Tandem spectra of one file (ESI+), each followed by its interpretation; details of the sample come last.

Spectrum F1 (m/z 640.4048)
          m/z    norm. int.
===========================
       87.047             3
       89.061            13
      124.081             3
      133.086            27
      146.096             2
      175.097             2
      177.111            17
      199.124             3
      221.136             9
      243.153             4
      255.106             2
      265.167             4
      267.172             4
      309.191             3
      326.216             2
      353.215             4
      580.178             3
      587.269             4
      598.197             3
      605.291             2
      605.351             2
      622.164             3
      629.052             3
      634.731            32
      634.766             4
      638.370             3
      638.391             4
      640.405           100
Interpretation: Fragments with one fitting formula: 146.096 C10H12N+, 89.061 C4H9O2+. Commonly read as 89.061 (polyethylene glycol unit), though other structures fit. Elutes at 0.3 min.

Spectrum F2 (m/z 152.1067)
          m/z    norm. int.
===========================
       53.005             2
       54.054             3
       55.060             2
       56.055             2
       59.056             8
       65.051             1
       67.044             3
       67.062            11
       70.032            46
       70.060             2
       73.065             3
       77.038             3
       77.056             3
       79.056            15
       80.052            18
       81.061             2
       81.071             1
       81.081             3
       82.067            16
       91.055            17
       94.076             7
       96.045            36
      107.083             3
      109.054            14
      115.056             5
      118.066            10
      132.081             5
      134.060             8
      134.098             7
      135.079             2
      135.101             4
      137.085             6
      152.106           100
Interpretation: Tentative composition C9H14NO+. Elutes at 0.5 min.

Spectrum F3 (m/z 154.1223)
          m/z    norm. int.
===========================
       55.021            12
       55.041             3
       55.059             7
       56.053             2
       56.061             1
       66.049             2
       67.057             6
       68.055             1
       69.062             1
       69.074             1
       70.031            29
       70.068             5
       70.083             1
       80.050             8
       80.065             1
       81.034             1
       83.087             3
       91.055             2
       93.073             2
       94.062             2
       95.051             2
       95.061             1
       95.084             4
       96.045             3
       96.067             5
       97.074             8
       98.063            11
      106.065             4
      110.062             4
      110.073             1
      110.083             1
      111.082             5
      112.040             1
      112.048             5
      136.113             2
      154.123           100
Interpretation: Tentative composition C9H16NO+. Possibly formed in the source. Elutes at 0.5 min.

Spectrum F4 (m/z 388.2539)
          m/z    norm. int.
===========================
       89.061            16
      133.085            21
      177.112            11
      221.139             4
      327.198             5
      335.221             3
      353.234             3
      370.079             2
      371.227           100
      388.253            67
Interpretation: Tentatively Octaethylene glycol, OCCOCCOCCOCCOCCOCCOCCOCCO or a related isomer (C16H34O9, [M+NH4]+). This spectrum alone may not be enough to confirm it. Elutes at 0.4 min.
Structure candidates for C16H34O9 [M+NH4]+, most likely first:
Octaethylene glycol, OCCOCCOCCOCCOCCOCCOCCOCCO (38%)
none of these (62%)
Assigned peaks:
m/z 133.085 C6H13O3+
m/z 177.112 C8H17O4+
m/z 371.227 C16H35O9+ loss of NH3
m/z 388.253 precursor

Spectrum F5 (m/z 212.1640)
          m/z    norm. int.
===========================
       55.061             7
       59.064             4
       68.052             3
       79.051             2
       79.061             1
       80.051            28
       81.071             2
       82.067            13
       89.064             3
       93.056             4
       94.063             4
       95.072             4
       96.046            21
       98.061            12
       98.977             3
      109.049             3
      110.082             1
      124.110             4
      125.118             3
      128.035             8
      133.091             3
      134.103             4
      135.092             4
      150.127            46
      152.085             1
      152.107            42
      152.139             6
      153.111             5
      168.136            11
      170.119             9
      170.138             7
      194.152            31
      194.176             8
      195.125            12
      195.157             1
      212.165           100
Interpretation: Tentative composition C12H22NO2+. This spectrum alone may not be enough to confirm it. Elutes at 0.5 min.

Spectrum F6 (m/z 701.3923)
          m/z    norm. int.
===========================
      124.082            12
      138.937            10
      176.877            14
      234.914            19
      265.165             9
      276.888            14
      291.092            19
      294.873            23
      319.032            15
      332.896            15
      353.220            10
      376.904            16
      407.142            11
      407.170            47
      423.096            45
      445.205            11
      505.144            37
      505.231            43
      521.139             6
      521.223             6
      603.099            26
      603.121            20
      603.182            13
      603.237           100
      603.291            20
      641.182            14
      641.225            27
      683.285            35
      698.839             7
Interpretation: Tentative composition C30H62NaO16+. Another ion of the same compound would help confirm this. Elutes at 0.4 min.

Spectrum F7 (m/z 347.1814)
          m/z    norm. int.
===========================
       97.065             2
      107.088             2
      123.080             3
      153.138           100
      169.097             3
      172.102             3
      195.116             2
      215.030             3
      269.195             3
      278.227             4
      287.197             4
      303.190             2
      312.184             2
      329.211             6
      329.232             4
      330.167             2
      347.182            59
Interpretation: Fragments with one fitting formula: 153.138 C9H17N2+. Candidate ion formulas, none certain: C15H27N2O7+ 0.13. Elutes at 0.5 min.

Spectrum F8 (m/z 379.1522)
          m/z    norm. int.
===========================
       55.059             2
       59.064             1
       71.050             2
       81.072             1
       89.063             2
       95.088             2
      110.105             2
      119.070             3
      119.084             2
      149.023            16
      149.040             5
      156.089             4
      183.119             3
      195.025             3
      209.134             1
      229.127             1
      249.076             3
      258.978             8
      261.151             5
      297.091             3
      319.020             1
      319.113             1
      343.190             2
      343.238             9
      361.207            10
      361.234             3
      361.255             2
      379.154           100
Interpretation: Fragments with one fitting formula: 119.070 C5H11O3+, 71.050 C4H7O+. Elutes at 0.5 min.

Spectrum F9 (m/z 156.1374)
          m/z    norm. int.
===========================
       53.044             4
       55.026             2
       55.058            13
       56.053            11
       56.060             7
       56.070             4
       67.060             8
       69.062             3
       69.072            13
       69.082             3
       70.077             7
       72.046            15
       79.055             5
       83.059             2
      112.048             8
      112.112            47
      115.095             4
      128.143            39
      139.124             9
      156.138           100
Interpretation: Composition C9H18NO+; not identified further. A better scan would help confirm this. Elutes at 0.5 min.
Assigned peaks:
m/z 79.055 C6H7+ loss of C3H11NO
m/z 112.112 C7H14N+ loss of C2H4O
m/z 128.143 C8H18N+ loss of CO
m/z 156.138 precursor

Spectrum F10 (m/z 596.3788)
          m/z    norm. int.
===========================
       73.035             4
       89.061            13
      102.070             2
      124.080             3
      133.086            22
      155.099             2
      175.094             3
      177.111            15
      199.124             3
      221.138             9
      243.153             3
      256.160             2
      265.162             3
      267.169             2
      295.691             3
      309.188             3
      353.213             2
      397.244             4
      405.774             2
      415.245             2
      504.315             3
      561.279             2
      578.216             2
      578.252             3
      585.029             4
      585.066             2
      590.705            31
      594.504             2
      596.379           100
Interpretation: Tentative composition C32H54NO9+. This spectrum alone may not be enough to confirm it. Elutes at 0.3 min.
Assigned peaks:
m/z 397.244 C18H37O9+ loss of C14H17N
m/z 504.315 C25H46NO9+ loss of C7H8
m/z 596.379 precursor

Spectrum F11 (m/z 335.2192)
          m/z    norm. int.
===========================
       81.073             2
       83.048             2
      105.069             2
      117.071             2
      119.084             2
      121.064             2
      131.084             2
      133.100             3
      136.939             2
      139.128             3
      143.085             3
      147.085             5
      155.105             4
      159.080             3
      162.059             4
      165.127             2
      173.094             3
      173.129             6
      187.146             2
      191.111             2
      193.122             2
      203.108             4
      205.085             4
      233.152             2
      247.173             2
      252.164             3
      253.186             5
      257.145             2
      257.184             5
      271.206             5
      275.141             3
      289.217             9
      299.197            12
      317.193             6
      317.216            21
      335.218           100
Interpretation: Fragments with one fitting formula: 143.085 C11H11+, 105.069 C8H9+. Elutes at 0.5 min.

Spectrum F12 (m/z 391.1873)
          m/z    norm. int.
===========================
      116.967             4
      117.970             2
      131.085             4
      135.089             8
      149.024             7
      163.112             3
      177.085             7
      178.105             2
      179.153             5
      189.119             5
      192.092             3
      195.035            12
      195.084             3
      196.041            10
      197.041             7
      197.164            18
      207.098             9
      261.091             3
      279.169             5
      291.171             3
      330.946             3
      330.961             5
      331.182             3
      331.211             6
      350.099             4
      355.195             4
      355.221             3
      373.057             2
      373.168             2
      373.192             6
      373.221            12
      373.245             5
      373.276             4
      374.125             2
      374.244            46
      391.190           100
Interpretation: Composition C23H28NaO4+; not identified further. Another ion of the same compound would help confirm this. Elutes at 0.5 min.

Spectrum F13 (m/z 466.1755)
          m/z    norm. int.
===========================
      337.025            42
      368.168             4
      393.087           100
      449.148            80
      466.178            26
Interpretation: Unassigned. Elutes at 0.4 min.

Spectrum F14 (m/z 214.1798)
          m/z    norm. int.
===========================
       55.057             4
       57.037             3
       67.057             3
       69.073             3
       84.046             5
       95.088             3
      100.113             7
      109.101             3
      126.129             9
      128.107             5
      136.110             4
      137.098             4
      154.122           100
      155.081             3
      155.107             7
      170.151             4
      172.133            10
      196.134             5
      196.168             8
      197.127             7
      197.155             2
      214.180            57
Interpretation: Likely formula C12H23NO2 ([M+H]+, ion C12H24NO2+). Elutes at 0.5 min.
Assigned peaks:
m/z 100.113 C6H14N+ loss of C6H10O2
m/z 126.129 C8H16N+ loss of C4H8O2
m/z 128.107 C7H14NO+ loss of C5H10O
m/z 154.122 C9H16NO+ loss of C3H8O
m/z 155.107 C9H15O2+ loss of C3H9N
m/z 172.133 C9H18NO2+ loss of C3H6
m/z 214.180 precursor

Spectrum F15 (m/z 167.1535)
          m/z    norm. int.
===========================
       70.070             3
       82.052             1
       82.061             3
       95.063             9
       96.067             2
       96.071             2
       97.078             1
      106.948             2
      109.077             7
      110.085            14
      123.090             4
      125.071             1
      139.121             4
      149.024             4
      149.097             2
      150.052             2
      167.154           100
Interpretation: Fragments with one fitting formula: 109.077 C6H9N2+. Elutes at 0.5 min.

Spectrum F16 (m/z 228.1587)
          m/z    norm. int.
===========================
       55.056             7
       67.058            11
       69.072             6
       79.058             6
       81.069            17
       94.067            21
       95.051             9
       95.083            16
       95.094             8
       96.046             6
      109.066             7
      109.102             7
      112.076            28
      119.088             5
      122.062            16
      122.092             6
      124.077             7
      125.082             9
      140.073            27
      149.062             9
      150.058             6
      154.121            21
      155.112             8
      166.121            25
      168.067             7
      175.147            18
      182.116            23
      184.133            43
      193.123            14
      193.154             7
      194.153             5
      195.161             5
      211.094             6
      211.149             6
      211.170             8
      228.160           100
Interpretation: Composition C12H22NO3+; not identified further. Elutes at 0.5 min.

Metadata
Species named by the depositors: Homo sapiens/Rattus norvegicus
Study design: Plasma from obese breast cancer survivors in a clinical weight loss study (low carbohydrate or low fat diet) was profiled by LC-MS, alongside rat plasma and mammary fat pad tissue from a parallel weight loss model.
Method: QTOF positive mode
Dataset: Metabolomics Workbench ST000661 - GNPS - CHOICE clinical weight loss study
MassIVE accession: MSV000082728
